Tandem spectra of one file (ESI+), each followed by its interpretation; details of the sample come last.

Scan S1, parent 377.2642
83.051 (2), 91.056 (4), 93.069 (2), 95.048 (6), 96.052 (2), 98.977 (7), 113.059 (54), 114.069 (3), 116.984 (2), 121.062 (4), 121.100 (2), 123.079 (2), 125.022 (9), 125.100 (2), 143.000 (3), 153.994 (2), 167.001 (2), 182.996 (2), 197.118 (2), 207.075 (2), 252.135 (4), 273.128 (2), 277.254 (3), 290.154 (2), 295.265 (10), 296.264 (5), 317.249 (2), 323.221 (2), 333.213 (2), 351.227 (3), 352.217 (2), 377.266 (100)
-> Ion C21H38NaO4+, likely [M+Na]+ of C21H38O4; structure open. A better scan would help confirm this. RT 675 s.
Peak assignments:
  377.266: C21H38NaO4+ (precursor)
  121.062: C6H10NaO+
  113.059: C6H9O2+

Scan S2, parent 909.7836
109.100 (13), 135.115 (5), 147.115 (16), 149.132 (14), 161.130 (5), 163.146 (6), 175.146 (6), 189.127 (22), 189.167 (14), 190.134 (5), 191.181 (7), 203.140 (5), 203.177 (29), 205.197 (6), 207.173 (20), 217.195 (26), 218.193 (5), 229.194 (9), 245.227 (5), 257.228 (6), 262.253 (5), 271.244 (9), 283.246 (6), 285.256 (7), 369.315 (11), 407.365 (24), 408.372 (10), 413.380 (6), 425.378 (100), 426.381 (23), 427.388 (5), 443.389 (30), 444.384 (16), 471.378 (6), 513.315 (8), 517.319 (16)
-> Best ion formula, uncertain: C59H105O6+. RT 659 s.
Peak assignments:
  443.389: C30H51O2+
  425.378: C30H49O+
  407.365: C30H47+
  369.315: C26H41O+
  229.194: C17H25+
  217.195: C16H25+
  189.127: C13H17O+
  149.132: C11H17+
  109.100: C8H13+

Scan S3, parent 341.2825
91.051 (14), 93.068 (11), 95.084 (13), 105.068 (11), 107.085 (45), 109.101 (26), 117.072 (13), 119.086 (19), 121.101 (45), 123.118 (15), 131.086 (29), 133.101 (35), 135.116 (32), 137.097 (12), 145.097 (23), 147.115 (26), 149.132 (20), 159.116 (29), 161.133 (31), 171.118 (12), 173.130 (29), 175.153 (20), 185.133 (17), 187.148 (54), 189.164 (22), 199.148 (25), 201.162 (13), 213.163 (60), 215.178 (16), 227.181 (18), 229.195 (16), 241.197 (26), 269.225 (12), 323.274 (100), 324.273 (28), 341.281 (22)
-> Ion C24H37O+, likely [M+H-2H2O]+ of C24H40O3; structure open. Likely class: Steroids and steroid derivatives. RT 531 s.
Candidates, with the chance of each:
  CC(CCC=O)C1CCC2C3C(O)CC4CCCCC4(C)C3CC(O)C12C as [M+H-2H2O]+, p=0.06
  CC(CCC=O)C1CCC2C3CCC4CC(=O)CCC4(C)C3CCC12C as [M+H-H2O]+, p=0.05
  Lithocholic acid, CC(CCC(=O)O)C1CCC2C3CCC4CC(O)CCC4(C)C3CCC12C as [M+H-2H2O]+, p=0.04
  CC(CCC=O)C1CCC2C3CC(O)C4CC(O)CCC4(C)C3CCC12C as [M+H-2H2O]+, p=0.03
  other, p=0.82
Peak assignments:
  341.281: C24H37O+ (precursor)
  323.274: C24H35+ (H2O lost)
  269.225: C20H29+ (C4H8O lost)
  229.195: C17H25+
  215.178: C16H23+
  213.163: C16H21+
  199.148: C15H19+
  189.164: C14H21+
  187.148: C14H19+
  185.133: C14H17+
  161.133: C12H17+
  159.116: C12H15+
  149.132: C11H17+
  137.097: C9H13O+
  135.116: C10H15+
  133.101: C10H13+
  131.086: C10H11+
  121.101: C9H13+
  119.086: C9H11+
  109.101: C8H13+
  107.085: C8H11+

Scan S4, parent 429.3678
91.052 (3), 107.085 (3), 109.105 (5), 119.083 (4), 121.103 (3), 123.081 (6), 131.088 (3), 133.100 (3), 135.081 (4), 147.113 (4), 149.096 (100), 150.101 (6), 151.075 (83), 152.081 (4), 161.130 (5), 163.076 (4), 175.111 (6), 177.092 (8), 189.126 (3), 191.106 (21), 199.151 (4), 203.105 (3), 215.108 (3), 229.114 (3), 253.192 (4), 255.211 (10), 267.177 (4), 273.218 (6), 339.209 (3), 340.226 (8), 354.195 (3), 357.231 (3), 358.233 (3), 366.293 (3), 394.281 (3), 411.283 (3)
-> By mass alone: 151.075 C9H11O2+, 149.096 C10H13O+, 123.081 C8H11O+. Formula candidates: C24H49N2O4+ 0.22. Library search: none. RT 540 s.

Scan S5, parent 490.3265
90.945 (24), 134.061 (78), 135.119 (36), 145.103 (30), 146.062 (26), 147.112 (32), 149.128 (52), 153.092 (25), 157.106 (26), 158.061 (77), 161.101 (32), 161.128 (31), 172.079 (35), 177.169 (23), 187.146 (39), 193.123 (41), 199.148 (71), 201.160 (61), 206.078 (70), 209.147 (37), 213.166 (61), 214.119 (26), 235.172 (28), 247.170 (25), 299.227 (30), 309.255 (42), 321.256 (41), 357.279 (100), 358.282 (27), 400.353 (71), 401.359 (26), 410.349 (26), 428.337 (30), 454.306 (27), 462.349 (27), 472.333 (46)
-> Losses from the precursor: 2 H2O to 454.306. By mass alone: 161.128 C7H17N2O2+, 149.128 C6H17N2O2+, 147.112 C6H15N2O2+. No formula scored well. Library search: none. RT 687 s.

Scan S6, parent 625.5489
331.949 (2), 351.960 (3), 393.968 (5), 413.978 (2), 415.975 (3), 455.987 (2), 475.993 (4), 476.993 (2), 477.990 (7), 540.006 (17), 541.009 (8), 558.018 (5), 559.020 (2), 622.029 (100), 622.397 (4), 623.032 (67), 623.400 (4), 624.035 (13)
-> Composition C37H73N2O5+; not identified further. Much of the strong signal is not assigned to this ion. RT 759 s.

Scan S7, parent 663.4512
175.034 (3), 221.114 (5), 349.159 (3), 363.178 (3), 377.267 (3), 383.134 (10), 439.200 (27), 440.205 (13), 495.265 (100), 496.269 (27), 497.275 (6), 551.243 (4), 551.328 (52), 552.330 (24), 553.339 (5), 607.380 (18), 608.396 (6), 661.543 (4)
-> [M+H]+ of C42H63O4P, probably Tris(2,4-di-tert-butylphenyl)phosphate, CC(C)(C)c1ccc(OP(=O)(Oc2ccc(C(C)(C)C)cc2C(C)(C)C)Oc2ccc(C(C)(C)C)cc2C(C)(C)C)c(C(C)(C)C)c1. Likely class: Organic phosphoric acids and derivatives. RT 998 s.
Candidates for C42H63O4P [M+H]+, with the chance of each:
  Tris(2,4-di-tert-butylphenyl)phosphate, CC(C)(C)c1ccc(OP(=O)(Oc2ccc(C(C)(C)C)cc2C(C)(C)C)Oc2ccc(C(C)(C)C)cc2C(C)(C)C)c(C(C)(C)C)c1, p=0.84
  other, p=0.16
Peak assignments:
  551.328: C34H48O4P+
  495.265: C30H40O4P+
  439.200: C26H32O4P+

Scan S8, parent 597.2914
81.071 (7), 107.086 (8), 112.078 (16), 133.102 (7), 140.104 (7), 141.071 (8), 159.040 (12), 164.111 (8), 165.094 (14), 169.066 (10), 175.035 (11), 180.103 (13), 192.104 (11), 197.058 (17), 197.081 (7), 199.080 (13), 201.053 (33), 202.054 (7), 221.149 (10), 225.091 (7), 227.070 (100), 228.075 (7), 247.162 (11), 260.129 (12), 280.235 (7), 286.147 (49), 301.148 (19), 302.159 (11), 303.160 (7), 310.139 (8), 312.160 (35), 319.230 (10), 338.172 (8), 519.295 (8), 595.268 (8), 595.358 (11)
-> Ion C36H41N2O6+, likely [M+H]+ of C36H40N2O6; structure open. A better scan would help confirm this. RT 511 s.
Candidates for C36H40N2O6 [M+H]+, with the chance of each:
  O=C(C1C=CC(C=Cc2ccc3c(c2)OCO3)C(C=Cc2ccc3c(c2)OCO3)C1C(=O)N1CCCCC1)N1CCCCC1, p=0.06
  Pipercyclobutanamide B, O=C(C=CC1C(C=CC=Cc2ccc3c(c2)OCO3)C(C(=O)N2CCCCC2)C1c1ccc2c(c1)OCO2)N1CCCCC1, p=0.04
  O=C(C=CC1C(C=Cc2ccc3c(c2)OCO3)C(C=Cc2ccc3c(c2)OCO3)C1C(=O)N1CCCCC1)N1CCCCC1, p=0.03
  O=C(C=CC1C(C=Cc2ccc3c(c2)OCO3)C(C=CC(=O)N2CCCCC2)C1c1ccc2c(c1)OCO2)N1CCCCC1 (in silico), p=0.03
  other, p=0.84
Peak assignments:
  312.160: C19H22NO3+
  302.159: C14H24NO6+
  286.147: C20H18N2+•
  227.070: C14H11O3+
  225.091: C15H13O2+
  221.149: C9H21N2O4+
  197.081: C10H13O4+
  175.035: C5H7N2O5+
  159.040: C5H7N2O4+
  107.086: C8H11+

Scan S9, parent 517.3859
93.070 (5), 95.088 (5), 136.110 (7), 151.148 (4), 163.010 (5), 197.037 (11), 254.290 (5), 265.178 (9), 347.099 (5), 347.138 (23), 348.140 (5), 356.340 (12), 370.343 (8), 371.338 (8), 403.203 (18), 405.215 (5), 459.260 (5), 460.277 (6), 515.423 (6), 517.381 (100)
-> By mass alone: 151.148 C11H19+, 93.070 C7H9+. No formula scored well. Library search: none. RT 811 s.

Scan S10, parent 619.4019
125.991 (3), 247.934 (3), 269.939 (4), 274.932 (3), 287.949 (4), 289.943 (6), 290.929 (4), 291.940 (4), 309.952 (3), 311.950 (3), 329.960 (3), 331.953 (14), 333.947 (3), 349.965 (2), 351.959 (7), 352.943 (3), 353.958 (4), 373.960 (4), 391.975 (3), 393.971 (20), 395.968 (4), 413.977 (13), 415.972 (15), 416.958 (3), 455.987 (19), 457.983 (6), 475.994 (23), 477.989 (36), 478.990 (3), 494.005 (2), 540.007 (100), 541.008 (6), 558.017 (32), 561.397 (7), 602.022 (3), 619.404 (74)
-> Best ion formula, uncertain: C30H60NaO11+. Much of the strong signal is not assigned to this ion. RT 551 s.

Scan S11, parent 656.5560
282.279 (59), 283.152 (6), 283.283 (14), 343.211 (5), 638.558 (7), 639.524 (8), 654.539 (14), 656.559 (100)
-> Best ion formula, uncertain: C42H74NO4+. A better scan would help confirm this. RT 988 s.
Peak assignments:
  656.559: C42H74NO4+ (precursor)
  282.279: C18H36NO+

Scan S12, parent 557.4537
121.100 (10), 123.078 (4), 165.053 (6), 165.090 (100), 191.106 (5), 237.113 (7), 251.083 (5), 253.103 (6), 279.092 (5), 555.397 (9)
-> Best ion formula, uncertain: C36H61O4+. RT 857 s.
Peak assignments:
  237.113: C13H17O4+
  191.106: C12H15O2+
  165.090: C10H13O2+
  121.100: C9H13+

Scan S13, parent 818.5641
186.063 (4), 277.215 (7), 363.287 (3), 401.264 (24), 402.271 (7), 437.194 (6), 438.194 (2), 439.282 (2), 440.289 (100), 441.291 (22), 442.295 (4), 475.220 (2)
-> Best ion formula, uncertain: C45H82NNaO8P+. RT 644 s.
Peak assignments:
  277.215: C18H29O2+

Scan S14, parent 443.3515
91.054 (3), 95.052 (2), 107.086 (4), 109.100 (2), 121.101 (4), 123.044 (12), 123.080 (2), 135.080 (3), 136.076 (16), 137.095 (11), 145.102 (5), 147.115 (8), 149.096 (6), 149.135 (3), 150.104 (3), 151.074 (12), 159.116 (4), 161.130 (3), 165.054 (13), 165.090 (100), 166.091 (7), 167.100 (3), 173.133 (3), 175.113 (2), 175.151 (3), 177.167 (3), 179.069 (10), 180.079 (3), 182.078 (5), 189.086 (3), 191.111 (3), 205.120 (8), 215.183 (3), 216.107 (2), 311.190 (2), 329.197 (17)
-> By mass alone: 149.096 C10H13O+, 145.102 C11H13+, 136.076 C8H10NO+, 123.044 C7H7O2+. Often a marker: 136.076 (tyrosine immonium); isomers are possible. Formula candidates: C29H47O3+ 0.21. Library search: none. RT 606 s.

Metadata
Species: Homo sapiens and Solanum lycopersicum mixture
Acquired on: maXis
Serum percent: 0
Extract: 70/30 methanol/water, SPE Oasis HLB
Material: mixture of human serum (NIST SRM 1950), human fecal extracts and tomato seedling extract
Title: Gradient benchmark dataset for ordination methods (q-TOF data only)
